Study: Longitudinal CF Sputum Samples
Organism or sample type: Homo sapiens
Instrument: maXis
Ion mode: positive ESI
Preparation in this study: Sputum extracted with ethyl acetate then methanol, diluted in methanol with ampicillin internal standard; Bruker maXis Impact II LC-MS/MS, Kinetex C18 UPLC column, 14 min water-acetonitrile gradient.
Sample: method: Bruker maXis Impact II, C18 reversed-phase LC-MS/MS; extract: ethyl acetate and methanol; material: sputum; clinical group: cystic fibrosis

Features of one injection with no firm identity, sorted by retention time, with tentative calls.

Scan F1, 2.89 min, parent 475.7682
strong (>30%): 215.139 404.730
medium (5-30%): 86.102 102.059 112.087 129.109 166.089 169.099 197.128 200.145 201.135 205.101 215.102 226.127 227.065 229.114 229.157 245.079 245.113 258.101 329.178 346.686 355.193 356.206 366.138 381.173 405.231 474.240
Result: Fragments with one fitting formula: 112.087 C5H10N3+.

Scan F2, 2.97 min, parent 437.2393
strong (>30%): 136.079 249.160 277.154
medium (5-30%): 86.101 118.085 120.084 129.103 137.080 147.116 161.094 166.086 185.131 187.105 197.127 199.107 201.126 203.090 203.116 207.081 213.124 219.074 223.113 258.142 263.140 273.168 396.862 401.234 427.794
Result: Fragments with one fitting formula: 166.086 C9H12NO2+, 147.116 C11H15+.

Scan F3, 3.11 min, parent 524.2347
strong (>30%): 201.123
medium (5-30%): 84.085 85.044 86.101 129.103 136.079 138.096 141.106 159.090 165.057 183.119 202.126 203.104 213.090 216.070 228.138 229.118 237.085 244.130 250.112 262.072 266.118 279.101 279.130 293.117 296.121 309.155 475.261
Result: Best ion formula, uncertain: C23H34N5O9+. A better scan would help confirm this.
Assigned peaks: 159.090: C10H11N2+ | 201.123: C9H17N2O3+ | 203.104: C11H13N3O+• | 213.090: C14H13O2+ | 216.070: C5H14NO8+ | 228.138: C15H18NO+ | 229.118: C10H17N2O4+ | 262.072: C14H8N5O+ | 266.118: C17H16NO2+ | 279.101: C18H15O3+ | 279.130: C9H19N4O6+
Possible structures for C23H33N5O9 [M+H]+ (probability): CC(C)CC(N)C(=O)NC(CC(=O)O)C(=O)NC(CC(N)=O)C(=O)NC(Cc1ccc(O)cc1)C(=O)O (9%) | CCC(C)C(NC(=O)C(N)CC(=O)O)C(=O)NC(CC(N)=O)C(=O)NC(Cc1ccc(O)cc1)C(=O)O (in silico) (3%) | none of these (88%)
